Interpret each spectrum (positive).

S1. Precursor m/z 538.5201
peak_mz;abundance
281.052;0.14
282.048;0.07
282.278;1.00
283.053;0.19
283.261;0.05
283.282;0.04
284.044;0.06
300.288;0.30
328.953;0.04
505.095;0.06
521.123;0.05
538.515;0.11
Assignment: Tentatively 2-(hexadecanoylamino)ethyl hexadecanoate, CCCCCCCCCCCCCCCC(=O)NCCOC(=O)CCCCCCCCCCCCCCC or a related isomer (C34H67NO3, [M+H]+). Likely class: Fatty Acyls. This scan alone may not settle the call. It comes off at 702 s.
Ranked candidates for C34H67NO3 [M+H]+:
- 2-(hexadecanoylamino)ethyl hexadecanoate, CCCCCCCCCCCCCCCC(=O)NCCOC(=O)CCCCCCCCCCCCCCC, p=67%
- other, p=33%
Peak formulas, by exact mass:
- 538.515 = C34H68NO3+ (precursor)
- 282.278 = C18H36NO+

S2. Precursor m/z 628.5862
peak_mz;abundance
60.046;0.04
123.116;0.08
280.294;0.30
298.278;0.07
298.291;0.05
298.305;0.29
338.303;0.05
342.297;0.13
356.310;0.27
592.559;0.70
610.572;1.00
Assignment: Ion formula C38H78NO5+; adduct and structure open. This scan alone may not settle the call. It comes off at 703 s.

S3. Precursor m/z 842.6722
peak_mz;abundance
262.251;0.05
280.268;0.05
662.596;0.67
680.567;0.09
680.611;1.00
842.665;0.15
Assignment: Tentatively the lipid HexCer 42:2;O4 (C48H91NO10, [M+H]+). It comes off at 703 s.
Peak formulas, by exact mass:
- 842.665 = C48H92NO10+ (precursor)
- 680.611 = C46H80O3+•
- 680.567 = C37H78NO9+
- 662.596 = C38H80NO7+

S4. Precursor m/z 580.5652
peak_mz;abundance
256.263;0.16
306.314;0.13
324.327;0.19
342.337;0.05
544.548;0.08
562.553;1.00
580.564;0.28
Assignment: Tentatively the lipid Cer 37:1;O2 (C37H73NO3, [M+H]+). It comes off at 706 s.
Peak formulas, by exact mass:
- 580.564 = C37H74NO3+ (precursor)
- 562.553 = C37H72NO2+
- 544.548 = C37H70NO+
- 342.337 = C21H44NO2+
- 324.327 = C21H42NO+
- 256.263 = C16H34NO+

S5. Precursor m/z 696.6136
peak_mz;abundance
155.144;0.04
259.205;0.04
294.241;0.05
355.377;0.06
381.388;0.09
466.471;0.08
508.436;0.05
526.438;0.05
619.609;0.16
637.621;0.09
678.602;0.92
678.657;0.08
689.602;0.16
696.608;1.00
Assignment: Reads as inorganic or metal-containing ion. It comes off at 708 s.

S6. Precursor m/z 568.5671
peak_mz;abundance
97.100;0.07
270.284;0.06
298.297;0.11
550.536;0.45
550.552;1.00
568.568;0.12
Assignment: Ion formula C36H74NO3+; adduct and structure open. This scan alone may not settle the call. It comes off at 709 s.

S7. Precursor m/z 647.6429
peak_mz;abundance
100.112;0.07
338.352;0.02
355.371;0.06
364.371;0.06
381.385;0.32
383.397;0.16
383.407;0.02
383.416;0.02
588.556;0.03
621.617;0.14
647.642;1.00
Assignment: Ion C42H83N2O2+, likely [M+H]+ of C42H82N2O2; structure open. This scan alone may not settle the call. It comes off at 709 s.
Ranked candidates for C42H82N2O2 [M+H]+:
- CCCCCCCCC=CCCCCCCCC(=O)NCCCCC(C)NC(=O)CCCCCCCCCCCCCCCCC, p=11%
- CCCCCCCCC=CCCCCCCCC(=O)NCCCCCCNC(=O)CCCCCCCCCCCCCCCCC (in silico), p=4%
- other, p=85%
Peak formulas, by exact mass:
- 647.642 = C42H83N2O2+ (precursor)
- 381.385 = C24H49N2O+
- 355.371 = C22H47N2O+
- 100.112 = C6H14N+

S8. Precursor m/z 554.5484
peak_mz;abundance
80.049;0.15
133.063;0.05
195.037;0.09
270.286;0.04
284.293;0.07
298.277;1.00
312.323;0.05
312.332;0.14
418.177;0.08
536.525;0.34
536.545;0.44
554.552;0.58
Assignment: Ion formula probably C35H72NO3+. This scan alone may not settle the call. It comes off at 711 s.

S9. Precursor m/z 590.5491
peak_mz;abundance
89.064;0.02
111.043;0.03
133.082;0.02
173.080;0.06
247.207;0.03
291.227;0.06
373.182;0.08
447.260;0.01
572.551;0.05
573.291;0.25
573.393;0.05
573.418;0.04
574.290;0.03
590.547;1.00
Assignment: Ion formula C36H73NNaO3+; adduct and structure open. Another ion of the same compound would help confirm this. It comes off at 711 s.

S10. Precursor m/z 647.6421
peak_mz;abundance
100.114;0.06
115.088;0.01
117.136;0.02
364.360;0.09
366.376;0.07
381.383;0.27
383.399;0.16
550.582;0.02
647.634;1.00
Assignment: Ranked ion formulas (unconfirmed): C42H83N2O2+ (67% of fragment height). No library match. It comes off at 711 s.

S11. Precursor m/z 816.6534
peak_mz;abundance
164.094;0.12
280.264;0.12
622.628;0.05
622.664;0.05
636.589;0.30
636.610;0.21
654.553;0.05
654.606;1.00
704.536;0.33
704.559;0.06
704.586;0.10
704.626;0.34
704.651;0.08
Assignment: Ion C46H90NO10+, likely [M+H]+ of C46H89NO10; structure open. It comes off at 711 s.
Peak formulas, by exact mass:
- 704.651 = C45H86NO4+
- 704.586 = C43H78NO6+
- 704.536 = C38H74NO10+
- 654.606 = C40H80NO5+
- 636.610 = C44H78NO+
- 636.589 = C44H76O2+•
- 622.628 = C44H80N+
- 280.264 = C18H34NO+

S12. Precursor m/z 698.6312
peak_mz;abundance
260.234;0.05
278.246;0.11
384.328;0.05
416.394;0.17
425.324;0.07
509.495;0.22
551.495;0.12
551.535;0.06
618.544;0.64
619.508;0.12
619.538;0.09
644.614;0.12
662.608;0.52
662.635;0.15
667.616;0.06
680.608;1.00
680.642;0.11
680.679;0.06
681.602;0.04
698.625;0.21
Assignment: Ion formula probably C42H84NO6+. It comes off at 714 s.

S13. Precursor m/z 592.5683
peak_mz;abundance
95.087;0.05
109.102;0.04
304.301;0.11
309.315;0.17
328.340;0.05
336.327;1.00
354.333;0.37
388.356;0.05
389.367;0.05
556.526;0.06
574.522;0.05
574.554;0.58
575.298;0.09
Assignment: Ion C38H74NO3+, likely [M+H]+ of C38H73NO3; structure open. It comes off at 720 s.
Peak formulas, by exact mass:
- 574.554 = C38H72NO2+
- 336.327 = C22H42NO+
- 309.315 = C21H41O+
- 304.301 = C21H38N+
- 109.102 = C8H13+

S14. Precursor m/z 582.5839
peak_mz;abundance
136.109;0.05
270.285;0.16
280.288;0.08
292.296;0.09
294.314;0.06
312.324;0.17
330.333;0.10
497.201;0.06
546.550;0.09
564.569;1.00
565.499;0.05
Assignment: Likely the lipid Cer 37:0;O2 (C37H75NO3, [M+H]+). This scan alone may not settle the call. It comes off at 721 s.
Peak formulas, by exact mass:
- 564.569 = C37H74NO2+

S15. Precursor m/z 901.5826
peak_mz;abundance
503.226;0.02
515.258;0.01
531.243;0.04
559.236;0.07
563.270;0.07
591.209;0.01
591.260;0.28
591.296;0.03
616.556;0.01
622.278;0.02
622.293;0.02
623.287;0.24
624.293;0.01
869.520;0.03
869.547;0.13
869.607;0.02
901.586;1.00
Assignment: Ion formula probably C56H77N4O6+. Likely class: Tetrapyrroles and derivatives. It comes off at 722 s.
Peak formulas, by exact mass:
- 901.586 = C56H77N4O6+ (precursor)
- 623.287 = C36H39N4O6+
- 622.293 = C37H40N3O6+
- 591.296 = C36H39N4O4+
- 591.260 = C35H35N4O5+
- 563.270 = C36H37NO5+•
- 559.236 = C34H31N4O4+
- 531.243 = C33H31N4O3+
- 503.226 = C34H31O4+

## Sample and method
Source given for the study: unidentified soil organisms
MS platform: TripleTOF 5600
Material: soil
Method: positive mode, TripleTOF 5600
Title: Nitrogen deposition soil samples
